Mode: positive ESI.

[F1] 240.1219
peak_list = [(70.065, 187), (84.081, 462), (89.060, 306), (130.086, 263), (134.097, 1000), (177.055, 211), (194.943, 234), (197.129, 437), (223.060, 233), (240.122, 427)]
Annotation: Best ion formula, uncertain: C12H18NO4+. A better scan would help confirm this. (p = 0.73). RT 1.3 min.
Annotated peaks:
  240.122 C12H18NO4+ (precursor)
  177.055 C10H9O3+ (C2H9NO lost)
  134.097 C9H12N+
  130.086 C6H12NO2+
  89.060 C4H9O2+
  84.081 C5H10N+
  70.065 C4H8N+

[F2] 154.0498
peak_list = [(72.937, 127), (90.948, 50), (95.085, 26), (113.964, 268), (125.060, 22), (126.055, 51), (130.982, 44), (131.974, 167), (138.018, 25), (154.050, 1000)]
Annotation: Composition C7H8NO3+; not identified further. A better scan would help confirm this. RT 0.6 min.

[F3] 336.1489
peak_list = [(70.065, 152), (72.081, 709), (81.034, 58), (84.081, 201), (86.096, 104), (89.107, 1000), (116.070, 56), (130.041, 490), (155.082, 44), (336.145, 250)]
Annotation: Fragments with one fitting formula: 116.070 C5H10NO2+, 89.107 C4H13N2+, 86.096 C5H12N+, 84.081 C5H10N+, 81.034 C5H5O+, 72.081 C4H10N+, 70.065 C4H8N+. Commonly read as 84.081 (lysine or pipecolate immonium), 70.065 (proline immonium), though other structures fit. No formula scored well. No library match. RT 0.6 min.

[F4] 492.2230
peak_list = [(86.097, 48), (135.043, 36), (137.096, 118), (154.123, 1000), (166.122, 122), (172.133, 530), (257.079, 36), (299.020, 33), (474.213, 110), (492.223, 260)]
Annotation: Losses from the precursor: H2O to 474.213. Ranked ion formulas (unconfirmed): C25H34NO9+ 0.84. Assuming C25H34NO9+: fragment formulas: 474.213 C25H32NO8+, 172.133 C9H18NO2+, 166.122 C10H16NO+, 154.123 C9H16NO+, 137.096 C9H13O+, 86.097 C5H12N+. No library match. RT 1.2 min.

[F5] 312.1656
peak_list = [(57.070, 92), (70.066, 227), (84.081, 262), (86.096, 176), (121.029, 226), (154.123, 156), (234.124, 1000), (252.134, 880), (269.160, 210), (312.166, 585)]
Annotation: Losses from the precursor: HNCO to 269.160. Fragments with one fitting formula: 86.096 C5H12N+, 84.081 C5H10N+, 70.066 C4H8N+, 57.070 C4H9+. Commonly read as 86.096 (leucine or isoleucine immonium), 84.081 (lysine or pipecolate immonium), 70.066 (proline immonium), though other structures fit. No formula scored well. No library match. RT 1.3 min.

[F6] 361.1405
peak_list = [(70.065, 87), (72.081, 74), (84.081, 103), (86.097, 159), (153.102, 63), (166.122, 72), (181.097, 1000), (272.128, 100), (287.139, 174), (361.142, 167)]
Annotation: Ion C18H21N2O6+, likely [M+H]+ of C18H20N2O6; structure open. (p = 0.84). RT 1.3 min.
Annotated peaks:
  361.142 C18H21N2O6+ (precursor)
  287.139 C16H19N2O3+ (C2H2O3 lost)
  272.128 C16H18NO3+ (C2H3NO3 lost)
  181.097 C9H13N2O2+
  166.122 C10H16NO+
  153.102 C8H13N2O+
  86.097 C5H12N+
  84.081 C5H10N+
  72.081 C4H10N+
  70.065 C4H8N+

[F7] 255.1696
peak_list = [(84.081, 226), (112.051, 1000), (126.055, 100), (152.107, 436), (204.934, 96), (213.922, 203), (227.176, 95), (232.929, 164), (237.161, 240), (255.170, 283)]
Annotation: Fragments with one fitting formula: 152.107 C9H14NO+, 84.081 C5H10N+. Commonly read as 84.081 (lysine or pipecolate immonium), though other structures fit. No formula scored well. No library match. RT 1.3 min.

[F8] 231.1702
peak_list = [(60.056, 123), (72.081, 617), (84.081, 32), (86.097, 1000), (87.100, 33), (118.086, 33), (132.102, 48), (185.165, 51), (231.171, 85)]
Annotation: Tentatively ValylIsoleucine, CCC(C)C(NC(=O)C(N)C(C)C)C(=O)O or a related isomer (C11H22N2O3, [M+H]+). Class: Carboxylic acids and derivatives. (p = 0.55). RT 0.8 min.
Annotated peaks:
  231.171 C11H23N2O3+ (precursor)
  185.165 C10H21N2O+ (CH2O2 lost)
  132.102 C6H14NO2+ (C5H9NO lost)
  86.097 C5H12N+
  72.081 C4H10N+

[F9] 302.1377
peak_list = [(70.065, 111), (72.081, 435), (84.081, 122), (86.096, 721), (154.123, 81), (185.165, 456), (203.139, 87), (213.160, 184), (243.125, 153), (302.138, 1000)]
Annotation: Fragments with one fitting formula: 154.123 C9H16NO+, 86.096 C5H12N+, 84.081 C5H10N+, 72.081 C4H10N+, 70.065 C4H8N+. Commonly read as 86.096 (leucine or isoleucine immonium), 84.081 (lysine or pipecolate immonium), 70.065 (proline immonium), though other structures fit. No formula scored well. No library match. RT 0.7 min.

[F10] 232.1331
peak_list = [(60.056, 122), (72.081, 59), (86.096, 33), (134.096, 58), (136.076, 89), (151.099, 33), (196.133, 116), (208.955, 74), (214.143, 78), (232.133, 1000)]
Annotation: Best ion formula, uncertain: C14H18NO2+. Another ion of the same compound would help confirm this. (p = 0.73). RT 1.2 min.
Annotated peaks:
  232.133 C14H18NO2+ (precursor)
  151.099 C9H13NO+•
  136.076 C8H10NO+ (C6H8O lost)
  134.096 C9H12N+ (C5H6O2 lost)
  86.096 C5H12N+
  72.081 C4H10N+

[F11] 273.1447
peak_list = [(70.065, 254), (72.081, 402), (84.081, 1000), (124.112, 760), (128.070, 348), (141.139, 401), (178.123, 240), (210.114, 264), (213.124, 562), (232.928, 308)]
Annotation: Best ion formula, uncertain: C12H21N2O5+. (p = 0.78). RT 1.2 min.
Annotated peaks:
  213.124 C10H17N2O3+ (C2H4O2 lost)
  178.123 C11H16NO+ (CH5NO4 lost)
  141.139 C8H17N2+
  128.070 C6H10NO2+
  124.112 C8H14N+
  84.081 C5H10N+
  72.081 C4H10N+
  70.065 C4H8N+

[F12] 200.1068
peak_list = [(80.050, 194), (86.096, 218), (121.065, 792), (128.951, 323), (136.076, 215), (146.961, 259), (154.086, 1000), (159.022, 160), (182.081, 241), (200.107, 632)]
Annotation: Best ion formula, uncertain: C13H14NO+. RT 0.6 min.

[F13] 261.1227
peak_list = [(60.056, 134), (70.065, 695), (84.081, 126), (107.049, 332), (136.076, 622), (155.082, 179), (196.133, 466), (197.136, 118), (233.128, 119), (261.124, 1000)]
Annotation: Tentatively cyclo(tyrosyl-prolyl), O=C1NC(Cc2ccc(O)cc2)C(=O)N2CCCC12 or a related isomer (C14H16N2O3, [M+H]+). (p = 0.61). RT 1.3 min.
Annotated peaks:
  261.124 C14H17N2O3+ (precursor)
  233.128 C13H17N2O2+ (CO lost)
  155.082 C7H11N2O2+
  136.076 C8H10NO+
  107.049 C7H7O+
  84.081 C5H10N+
  70.065 C4H8N+
Chance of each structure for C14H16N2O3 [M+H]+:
  0.61 cyclo(tyrosyl-prolyl), O=C1NC(Cc2ccc(O)cc2)C(=O)N2CCCC12
  0.39 something else

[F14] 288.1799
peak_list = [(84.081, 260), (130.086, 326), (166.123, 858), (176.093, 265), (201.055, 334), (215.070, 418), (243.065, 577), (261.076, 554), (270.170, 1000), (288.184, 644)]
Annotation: Losses from the precursor: H2O to 270.170. Fragments with one fitting formula: 166.123 C10H16NO+, 84.081 C5H10N+. Commonly read as 84.081 (lysine or pipecolate immonium), though other structures fit. No formula scored well. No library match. RT 1.1 min.

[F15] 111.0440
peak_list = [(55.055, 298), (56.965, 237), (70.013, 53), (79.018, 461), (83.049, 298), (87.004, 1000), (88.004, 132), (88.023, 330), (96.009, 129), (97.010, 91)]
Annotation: Composition C6H7O2+; not identified further. A better scan would help confirm this. Much of the strong signal is not assigned to this ion. RT 0.7 min.

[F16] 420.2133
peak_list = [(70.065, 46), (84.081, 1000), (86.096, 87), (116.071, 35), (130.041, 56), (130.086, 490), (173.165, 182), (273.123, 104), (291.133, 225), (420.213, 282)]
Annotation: Best ion formula, uncertain: C21H30N3O6+. A better scan would help confirm this. (p = 0.73). RT 0.5 min.
Annotated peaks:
  420.213 C21H30N3O6+ (precursor)
  291.133 C15H19N2O4+
  273.123 C15H17N2O3+
  173.165 C9H21N2O+
  130.086 C6H12NO2+
  86.096 C5H12N+
  84.081 C5H10N+
  70.065 C4H8N+

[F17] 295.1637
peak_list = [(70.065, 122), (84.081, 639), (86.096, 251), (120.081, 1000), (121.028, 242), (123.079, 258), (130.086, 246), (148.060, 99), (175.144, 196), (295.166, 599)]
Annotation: Ion C15H23N2O4+, likely [M+H]+ of C15H22N2O4; structure open. Class: Carboxylic acids and derivatives. (p = 0.81). RT 0.5 min.
Annotated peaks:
  295.166 C15H23N2O4+ (precursor)
  175.144 C8H19N2O2+
  148.060 C5H10NO4+
  130.086 C6H12NO2+
  121.028 C7H5O2+
  120.081 C8H10N+
  86.096 C5H12N+
  84.081 C5H10N+
  70.065 C4H8N+

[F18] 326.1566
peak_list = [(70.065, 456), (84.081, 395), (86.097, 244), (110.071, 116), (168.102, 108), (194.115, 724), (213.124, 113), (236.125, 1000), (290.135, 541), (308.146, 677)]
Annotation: Losses from the precursor: H2O to 308.146, 2 H2O to 290.135, C5H8O4 to 194.115. Ranked ion formulas (unconfirmed): C12H20N7O4+ 0.56; C14H25NNaO6+ 0.15. The first would be C12H19N7O4 as [M+H]+. Assuming C12H20N7O4+: peaks explained: 308.146 C12H18N7O3+, 290.135 C12H16N7O2+, 236.125 C9H14N7O+, 194.115 C7H12N7+, 110.071 C5H8N3+, 86.097 C5H12N+, 84.081 C5H10N+, 70.065 C4H8N+. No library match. RT 1.2 min.

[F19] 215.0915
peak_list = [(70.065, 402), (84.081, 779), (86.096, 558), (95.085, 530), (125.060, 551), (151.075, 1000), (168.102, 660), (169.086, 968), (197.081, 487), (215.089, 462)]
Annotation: Losses from the precursor: H2O to 197.081, CH2O2 to 169.086, CH2O2 + H2O to 151.075. Fragments with one fitting formula: 125.060 C7H9O2+, 95.085 C7H11+, 84.081 C5H10N+, 70.065 C4H8N+. Commonly read as 84.081 (lysine or pipecolate immonium), 70.065 (proline immonium), though other structures fit. No formula scored well. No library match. RT 1.3 min.

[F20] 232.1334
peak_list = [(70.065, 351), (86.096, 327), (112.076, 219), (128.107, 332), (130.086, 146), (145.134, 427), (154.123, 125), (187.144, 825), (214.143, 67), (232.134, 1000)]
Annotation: Best ion formula, uncertain: C14H18NO2+. RT 0.7 min.

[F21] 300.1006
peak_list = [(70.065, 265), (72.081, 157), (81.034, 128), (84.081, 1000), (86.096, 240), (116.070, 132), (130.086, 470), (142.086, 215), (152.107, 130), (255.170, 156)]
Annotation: Ion C12H18N3O4S+, likely [M+H]+ of C12H17N3O4S; structure open. (p = 0.80). RT 1.3 min.
Annotated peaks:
  152.107 C9H14NO+
  142.086 C7H12NO2+
  130.086 C6H12NO2+
  116.070 C5H10NO2+
  86.096 C5H12N+
  84.081 C5H10N+
  81.034 C5H5O+
  72.081 C4H10N+
  70.065 C4H8N+

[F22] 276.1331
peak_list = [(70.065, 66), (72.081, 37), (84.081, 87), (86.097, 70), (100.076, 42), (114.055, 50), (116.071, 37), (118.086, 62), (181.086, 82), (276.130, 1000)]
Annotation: Ranked ion formulas (unconfirmed): C14H18N3O3+ 0.70. The first would be C14H17N3O3 as [M+H]+. Assuming C14H18N3O3+: peaks explained: 181.086 C10H13O3+, 118.086 C5H12NO2+, 116.071 C5H10NO2+, 114.055 C5H8NO2+, 100.076 C5H10NO+, 86.097 C5H12N+, 84.081 C5H10N+, 72.081 C4H10N+, 70.065 C4H8N+. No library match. RT 0.7 min.

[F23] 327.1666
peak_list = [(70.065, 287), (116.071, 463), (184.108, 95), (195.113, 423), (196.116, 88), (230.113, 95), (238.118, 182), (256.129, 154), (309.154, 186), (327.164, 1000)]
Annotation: Ion C14H23N4O5+, likely [M+H]+ of C14H22N4O5; structure open. (p = 0.76). RT 0.6 min.
Annotated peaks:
  327.164 C14H23N4O5+ (precursor)
  309.154 C14H21N4O4+ (H2O lost)
  256.129 C11H18N3O4+ (C3H5NO lost)
  238.118 C11H16N3O3+ (C3H7NO2 lost)
  230.113 C9H16N3O4+ (C5H7NO lost)
  195.113 C10H15N2O2+
  184.108 C8H14N3O2+
  116.071 C5H10NO2+
  70.065 C4H8N+

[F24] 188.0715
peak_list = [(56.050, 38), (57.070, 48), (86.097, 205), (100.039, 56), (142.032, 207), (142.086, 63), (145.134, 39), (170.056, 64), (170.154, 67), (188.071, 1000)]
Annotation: Fragments with one fitting formula: 56.050 C3H6N+. No formula scored well. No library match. RT 0.7 min.

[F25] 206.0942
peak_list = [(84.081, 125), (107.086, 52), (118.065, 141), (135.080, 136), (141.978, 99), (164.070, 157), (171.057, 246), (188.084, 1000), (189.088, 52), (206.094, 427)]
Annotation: Best ion formula, uncertain: C9H17ClNO2+. (p = 0.72). RT 1.2 min.
Annotated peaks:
  206.094 C9H17ClNO2+ (precursor)
  188.084 C9H15ClNO+ (H2O lost)
  171.057 C9H12ClO+ (H2O + NH3 lost)
  107.086 C8H11+ (CH6ClNO2 lost)
  84.081 C5H10N+

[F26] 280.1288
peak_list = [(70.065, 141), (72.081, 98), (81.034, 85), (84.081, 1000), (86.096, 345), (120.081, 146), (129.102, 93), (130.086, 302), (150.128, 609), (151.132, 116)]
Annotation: Likely asparaginyl-phenylalanine, NC(=O)CC(N)C(=O)NC(Cc1ccccc1)C(=O)O or a close isomer (C13H17N3O4, [M+H]+). Class: Carboxylic acids and derivatives. A better scan would help confirm this. (p = 0.89). RT 0.8 min.
Annotated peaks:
  150.128 C10H16N+
  130.086 C6H12NO2+
  129.102 C6H13N2O+
  120.081 C8H10N+
  86.096 C5H12N+
  84.081 C5H10N+
  81.034 C5H5O+
  72.081 C4H10N+
  70.065 C4H8N+
Chance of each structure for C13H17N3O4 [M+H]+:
  0.89 asparaginyl-phenylalanine, NC(=O)CC(N)C(=O)NC(Cc1ccccc1)C(=O)O
  0.11 something else

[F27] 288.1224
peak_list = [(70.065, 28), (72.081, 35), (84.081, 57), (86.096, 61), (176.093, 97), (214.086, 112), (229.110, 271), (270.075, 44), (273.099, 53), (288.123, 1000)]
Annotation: Best ion formula, uncertain: C16H18NO4+. (p = 0.59). RT 0.5 min.
Annotated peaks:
  288.123 C16H18NO4+ (precursor)
  273.099 C15H15NO4+•
  229.110 C14H15NO2+•
  214.086 C13H12NO2+ (C3H6O2 lost)
  86.096 C5H12N+
  84.081 C5H10N+
  72.081 C4H10N+
  70.065 C4H8N+

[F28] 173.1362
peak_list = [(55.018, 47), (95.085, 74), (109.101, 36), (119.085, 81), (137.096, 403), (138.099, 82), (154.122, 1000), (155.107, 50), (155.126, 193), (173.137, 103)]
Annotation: Likely gabapentin, NCC1(CC(=O)O)CCCCC1 (C9H17NO2, [M+H]+). Class: Carboxylic acids and derivatives. The selected precursor is its M+1 isotope peak. (p = 0.82). RT 0.8 min.

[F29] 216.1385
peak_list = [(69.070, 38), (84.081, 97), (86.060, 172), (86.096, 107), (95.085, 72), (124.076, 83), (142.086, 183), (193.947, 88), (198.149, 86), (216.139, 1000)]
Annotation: Fragments with one fitting formula: 124.076 C7H10NO+, 95.085 C7H11+, 86.060 C4H8NO+, 84.081 C5H10N+, 69.070 C5H9+. Commonly read as 84.081 (lysine or pipecolate immonium), though other structures fit. No formula scored well. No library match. RT 1.3 min.

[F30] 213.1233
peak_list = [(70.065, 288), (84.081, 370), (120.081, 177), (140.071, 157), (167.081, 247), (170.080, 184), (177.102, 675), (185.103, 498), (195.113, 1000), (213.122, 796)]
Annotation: Ion C10H17N2O3+, likely [M+H]+ of C10H16N2O3; structure open. (p = 0.82). RT 0.5 min.
Annotated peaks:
  213.122 C10H17N2O3+ (precursor)
  195.113 C10H15N2O2+ (H2O lost)
  177.102 C10H13N2O+ (2 H2O lost)
  167.081 C8H11N2O2+ (C2H6O lost)
  140.071 C7H10NO2+ (C3H7NO lost)
  120.081 C8H10N+ (C2H7NO3 lost)
  84.081 C5H10N+
  70.065 C4H8N+
Chance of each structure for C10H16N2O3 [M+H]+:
  0.15 OCCc1cnc(CCO)c(CCO)n1 (in silico)
  0.85 something else

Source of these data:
Sample origin: Homo sapiens
Acquired on: Q Exactive
Treatment: stored dry (no buffer)
Method: C18 RP UHPLC positive, Q Exactive
Material: stool
Data set: Neurogerm Core buffer-stored samples.
Keywords: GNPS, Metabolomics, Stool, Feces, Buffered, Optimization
